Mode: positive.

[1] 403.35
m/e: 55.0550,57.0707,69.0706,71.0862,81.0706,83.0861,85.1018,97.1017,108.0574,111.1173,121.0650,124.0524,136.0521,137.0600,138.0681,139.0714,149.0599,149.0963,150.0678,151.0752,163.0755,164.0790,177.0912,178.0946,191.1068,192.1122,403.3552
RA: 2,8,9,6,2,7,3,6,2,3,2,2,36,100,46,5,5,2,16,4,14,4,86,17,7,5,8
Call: By mass alone: 97.1017 C7H13+, 83.0861 C6H11+, 71.0862 C5H11+, 69.0706 C5H9+. RT 9.1 min.

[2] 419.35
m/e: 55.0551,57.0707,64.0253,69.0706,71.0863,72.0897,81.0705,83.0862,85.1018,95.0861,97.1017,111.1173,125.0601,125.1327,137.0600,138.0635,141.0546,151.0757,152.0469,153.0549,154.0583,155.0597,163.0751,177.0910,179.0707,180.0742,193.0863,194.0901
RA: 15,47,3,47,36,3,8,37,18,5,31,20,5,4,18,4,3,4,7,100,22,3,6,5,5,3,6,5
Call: By mass alone: 153.0549 C8H9O3+, 125.0601 C7H9O2+, 111.1173 C8H15+, 97.1017 C7H13+, 95.0861 C7H11+, 85.1018 C6H13+, 83.0862 C6H11+, 81.0705 C6H9+. RT 9.1 min.

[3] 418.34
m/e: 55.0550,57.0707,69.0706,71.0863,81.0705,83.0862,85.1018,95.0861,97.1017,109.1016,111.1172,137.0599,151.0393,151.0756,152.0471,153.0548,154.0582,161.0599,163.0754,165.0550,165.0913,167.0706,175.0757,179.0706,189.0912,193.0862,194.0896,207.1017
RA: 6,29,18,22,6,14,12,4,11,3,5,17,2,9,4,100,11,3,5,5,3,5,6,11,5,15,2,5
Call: Tentative composition C27H45O3+. The selected precursor is its M+1 isotope peak. RT 9.1 min.

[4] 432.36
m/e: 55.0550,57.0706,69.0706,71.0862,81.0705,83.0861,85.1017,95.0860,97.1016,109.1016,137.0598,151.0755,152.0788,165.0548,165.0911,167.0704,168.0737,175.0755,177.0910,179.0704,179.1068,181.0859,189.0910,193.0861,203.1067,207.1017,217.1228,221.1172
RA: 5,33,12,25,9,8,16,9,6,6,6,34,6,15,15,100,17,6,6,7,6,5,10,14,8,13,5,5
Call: By mass alone: 109.1016 C8H13+, 97.1016 C7H13+, 95.0860 C7H11+, 85.1017 C6H13+, 83.0861 C6H11+, 81.0705 C6H9+, 71.0862 C5H11+, 69.0706 C5H9+. RT 9.1 min.

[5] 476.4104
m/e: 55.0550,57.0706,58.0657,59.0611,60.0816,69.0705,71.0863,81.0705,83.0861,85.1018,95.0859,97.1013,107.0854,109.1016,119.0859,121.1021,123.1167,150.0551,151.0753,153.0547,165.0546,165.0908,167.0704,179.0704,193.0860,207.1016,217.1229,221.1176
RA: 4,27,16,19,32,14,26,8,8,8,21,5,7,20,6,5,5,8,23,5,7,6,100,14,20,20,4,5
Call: By mass alone: 119.0859 C9H11+, 109.1016 C8H13+, 107.0854 C8H11+, 95.0859 C7H11+, 85.1018 C6H13+, 83.0861 C6H11+, 81.0705 C6H9+, 71.0863 C5H11+, 69.0705 C5H9+, 59.0611 C2H7N2+, 58.0657 C3H8N+. RT 9.1 min.

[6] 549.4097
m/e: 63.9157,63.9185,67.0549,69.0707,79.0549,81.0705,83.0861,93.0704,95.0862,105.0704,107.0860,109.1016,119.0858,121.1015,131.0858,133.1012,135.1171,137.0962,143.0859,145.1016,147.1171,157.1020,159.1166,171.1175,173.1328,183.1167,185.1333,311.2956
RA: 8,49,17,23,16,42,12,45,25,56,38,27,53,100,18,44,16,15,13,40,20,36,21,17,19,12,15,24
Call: By mass alone: 173.1328 C13H17+, 171.1175 C13H15+, 157.1020 C12H13+, 143.0859 C11H11+, 137.0962 C9H13O+, 131.0858 C10H11+, 119.0858 C9H11+, 109.1016 C8H13+, 107.0860 C8H11+, 105.0704 C8H9+, 95.0862 C7H11+, 93.0704 C7H9+, 83.0861 C6H11+, 81.0705 C6H9+, 79.0549 C6H7+, 67.0549 C5H7+. RT 9.1 min.

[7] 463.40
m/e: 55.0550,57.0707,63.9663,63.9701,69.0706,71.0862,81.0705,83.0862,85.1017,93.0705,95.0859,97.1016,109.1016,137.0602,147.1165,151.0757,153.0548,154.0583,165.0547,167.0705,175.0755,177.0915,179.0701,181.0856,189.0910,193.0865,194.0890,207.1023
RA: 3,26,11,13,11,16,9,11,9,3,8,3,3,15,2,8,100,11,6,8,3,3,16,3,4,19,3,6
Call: By mass alone: 153.0548 C8H9O3+, 151.0757 C9H11O2+, 137.0602 C8H9O2+, 95.0859 C7H11+, 85.1017 C6H13+, 83.0862 C6H11+, 81.0705 C6H9+, 71.0862 C5H11+, 69.0706 C5H9+. RT 9.1 min.

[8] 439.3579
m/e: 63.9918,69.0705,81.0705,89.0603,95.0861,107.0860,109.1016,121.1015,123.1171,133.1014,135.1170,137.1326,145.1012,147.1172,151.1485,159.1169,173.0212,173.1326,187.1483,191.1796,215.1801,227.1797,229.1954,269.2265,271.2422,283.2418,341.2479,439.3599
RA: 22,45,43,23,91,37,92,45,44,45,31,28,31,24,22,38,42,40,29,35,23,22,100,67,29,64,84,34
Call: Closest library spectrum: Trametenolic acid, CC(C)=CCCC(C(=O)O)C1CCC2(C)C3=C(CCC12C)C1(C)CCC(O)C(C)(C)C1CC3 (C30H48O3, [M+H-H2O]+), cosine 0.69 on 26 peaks; too weak to name it. By mass alone: 173.1326 C13H17+, 151.1485 C11H19+, 137.1326 C10H17+, 109.1016 C8H13+, 107.0860 C8H11+, 95.0861 C7H11+, 89.0603 C4H9O2+, 81.0705 C6H9+, 69.0705 C5H9+. Commonly read as 89.0603 (polyethylene glycol unit), though other structures fit. RT 9.1 min.

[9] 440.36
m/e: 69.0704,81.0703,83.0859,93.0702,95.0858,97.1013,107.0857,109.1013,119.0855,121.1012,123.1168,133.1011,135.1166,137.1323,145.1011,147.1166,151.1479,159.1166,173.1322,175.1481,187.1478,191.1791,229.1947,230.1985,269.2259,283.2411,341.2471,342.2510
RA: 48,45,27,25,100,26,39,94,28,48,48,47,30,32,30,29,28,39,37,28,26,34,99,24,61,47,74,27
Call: By mass alone: 173.1322 C13H17+, 151.1479 C11H19+, 137.1323 C10H17+, 119.0855 C9H11+, 109.1013 C8H13+, 107.0857 C8H11+, 97.1013 C7H13+, 95.0858 C7H11+, 93.0702 C7H9+, 83.0859 C6H11+, 81.0703 C6H9+, 69.0704 C5H9+. RT 9.1 min.

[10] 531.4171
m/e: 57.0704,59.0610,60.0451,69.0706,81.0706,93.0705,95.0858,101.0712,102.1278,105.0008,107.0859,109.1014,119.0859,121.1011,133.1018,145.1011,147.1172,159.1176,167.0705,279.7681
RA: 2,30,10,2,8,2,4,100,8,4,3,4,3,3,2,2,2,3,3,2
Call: By mass alone: 102.1278 C6H16N+, 101.0712 C4H9N2O+, 81.0706 C6H9+, 60.0451 C2H6NO+, 59.0610 C2H7N2+. RT 9.1 min.

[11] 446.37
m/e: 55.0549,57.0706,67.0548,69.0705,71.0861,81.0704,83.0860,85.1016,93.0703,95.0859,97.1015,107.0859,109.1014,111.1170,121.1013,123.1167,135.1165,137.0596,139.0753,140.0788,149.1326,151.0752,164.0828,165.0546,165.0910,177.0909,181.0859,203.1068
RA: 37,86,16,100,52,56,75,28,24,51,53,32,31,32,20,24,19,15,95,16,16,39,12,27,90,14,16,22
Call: By mass alone: 149.1326 C11H17+, 111.1170 C8H15+, 109.1014 C8H13+, 107.0859 C8H11+, 97.1015 C7H13+, 95.0859 C7H11+, 93.0703 C7H9+, 85.1016 C6H13+, 83.0860 C6H11+, 81.0704 C6H9+, 71.0861 C5H11+, 69.0705 C5H9+, 67.0548 C5H7+, 55.0549 C4H7+. RT 9.1 min.

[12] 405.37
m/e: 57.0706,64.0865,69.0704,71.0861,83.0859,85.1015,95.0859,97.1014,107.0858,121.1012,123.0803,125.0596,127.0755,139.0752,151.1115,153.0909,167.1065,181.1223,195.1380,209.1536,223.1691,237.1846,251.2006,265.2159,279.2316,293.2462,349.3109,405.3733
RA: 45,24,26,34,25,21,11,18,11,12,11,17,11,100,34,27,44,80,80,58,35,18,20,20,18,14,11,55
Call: By mass alone: 127.0755 C7H11O2+, 125.0596 C7H9O2+, 123.0803 C8H11O+, 107.0858 C8H11+, 97.1014 C7H13+, 95.0859 C7H11+, 85.1015 C6H13+, 83.0859 C6H11+, 71.0861 C5H11+, 69.0704 C5H9+, 57.0706 C4H9+. RT 9.2 min.

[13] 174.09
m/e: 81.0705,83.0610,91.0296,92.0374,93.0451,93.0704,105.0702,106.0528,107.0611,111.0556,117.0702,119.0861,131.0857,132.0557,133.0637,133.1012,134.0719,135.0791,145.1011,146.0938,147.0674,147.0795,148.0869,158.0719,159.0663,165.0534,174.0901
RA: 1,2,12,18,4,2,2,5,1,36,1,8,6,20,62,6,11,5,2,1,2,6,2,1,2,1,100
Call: By mass alone: 132.0557 C7H6N3+, 131.0857 C10H11+, 119.0861 C9H11+. RT 9.2 min.

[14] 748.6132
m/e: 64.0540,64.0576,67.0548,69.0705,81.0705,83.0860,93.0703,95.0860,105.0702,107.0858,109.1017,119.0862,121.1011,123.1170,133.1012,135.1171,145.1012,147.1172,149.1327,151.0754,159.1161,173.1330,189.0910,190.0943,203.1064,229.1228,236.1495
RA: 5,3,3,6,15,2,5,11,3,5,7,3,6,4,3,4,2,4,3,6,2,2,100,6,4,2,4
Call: By mass alone: 109.1017 C8H13+, 95.0860 C7H11+, 81.0705 C6H9+, 69.0705 C5H9+. RT 9.2 min.

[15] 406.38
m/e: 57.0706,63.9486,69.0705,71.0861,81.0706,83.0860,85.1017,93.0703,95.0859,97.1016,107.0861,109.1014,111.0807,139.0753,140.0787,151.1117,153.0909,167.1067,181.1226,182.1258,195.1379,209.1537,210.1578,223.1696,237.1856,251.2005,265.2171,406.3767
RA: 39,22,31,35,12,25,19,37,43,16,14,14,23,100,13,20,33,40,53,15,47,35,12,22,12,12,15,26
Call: By mass alone: 151.1117 C10H15O+, 111.0807 C7H11O+, 109.1014 C8H13+, 107.0861 C8H11+, 97.1016 C7H13+, 95.0859 C7H11+, 93.0703 C7H9+, 85.1017 C6H13+, 83.0860 C6H11+, 81.0706 C6H9+, 71.0861 C5H11+, 69.0705 C5H9+, 57.0706 C4H9+. RT 9.2 min.

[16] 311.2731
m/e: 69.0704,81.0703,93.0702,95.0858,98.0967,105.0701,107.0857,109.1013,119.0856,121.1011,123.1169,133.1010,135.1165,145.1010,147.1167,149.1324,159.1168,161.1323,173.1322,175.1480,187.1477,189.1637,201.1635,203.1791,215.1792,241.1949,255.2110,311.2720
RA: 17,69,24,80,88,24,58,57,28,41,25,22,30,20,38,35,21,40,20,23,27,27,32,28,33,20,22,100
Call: By mass alone: 173.1322 C13H17+, 161.1323 C12H17+, 149.1324 C11H17+, 119.0856 C9H11+, 109.1013 C8H13+, 107.0857 C8H11+, 105.0701 C8H9+, 98.0967 C6H12N+, 95.0858 C7H11+, 93.0702 C7H9+, 81.0703 C6H9+, 69.0704 C5H9+. RT 9.2 min.

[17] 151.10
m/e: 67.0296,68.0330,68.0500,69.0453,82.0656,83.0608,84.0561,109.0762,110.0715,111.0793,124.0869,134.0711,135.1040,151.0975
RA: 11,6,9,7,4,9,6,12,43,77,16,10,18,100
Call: By mass alone: 110.0715 C5H8N3+, 109.0762 C6H9N2+, 83.0608 C4H7N2+, 82.0656 C5H8N+, 69.0453 C3H5N2+, 68.0500 C4H6N+, 67.0296 C3H3N2+. Commonly read as 110.0715 (histidine immonium), though other structures fit. RT 9.2 min.

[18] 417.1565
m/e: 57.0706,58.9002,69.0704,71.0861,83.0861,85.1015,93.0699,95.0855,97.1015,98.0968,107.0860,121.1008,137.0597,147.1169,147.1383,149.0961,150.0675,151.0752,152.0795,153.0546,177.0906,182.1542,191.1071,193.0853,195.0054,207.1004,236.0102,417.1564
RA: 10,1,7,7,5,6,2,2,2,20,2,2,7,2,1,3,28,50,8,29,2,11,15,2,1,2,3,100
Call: By mass alone: 153.0546 C8H9O3+, 149.0961 C10H13O+, 98.0968 C6H12N+, 85.1015 C6H13+, 83.0861 C6H11+, 71.0861 C5H11+, 69.0704 C5H9+, 57.0706 C4H9+. RT 9.2 min.

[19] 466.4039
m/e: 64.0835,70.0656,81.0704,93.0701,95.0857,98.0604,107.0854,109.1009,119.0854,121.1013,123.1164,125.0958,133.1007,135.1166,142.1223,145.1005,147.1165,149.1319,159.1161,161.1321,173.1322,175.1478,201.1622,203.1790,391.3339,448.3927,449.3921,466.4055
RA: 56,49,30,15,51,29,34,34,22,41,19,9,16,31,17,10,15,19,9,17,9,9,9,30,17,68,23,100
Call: By mass alone: 173.1322 C13H17+, 161.1321 C12H17+, 119.0854 C9H11+, 109.1009 C8H13+, 107.0854 C8H11+, 98.0604 C5H8NO+, 95.0857 C7H11+, 93.0701 C7H9+, 81.0704 C6H9+, 70.0656 C4H8N+. Commonly read as 70.0656 (proline immonium), though other structures fit. RT 9.2 min.

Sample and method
Organism or sample type: Euphorbiaceae
Acquired on: Q-Exactive Plus
Preparation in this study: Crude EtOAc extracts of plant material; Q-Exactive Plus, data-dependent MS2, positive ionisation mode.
Setting: New Caledonia
Material: plant crude extract
Method: Q-Exactive Plus, ddMS2, positive mode
Extract: ethyl acetate
Data set: New Caledonian Euphorbiaceae part1
Repository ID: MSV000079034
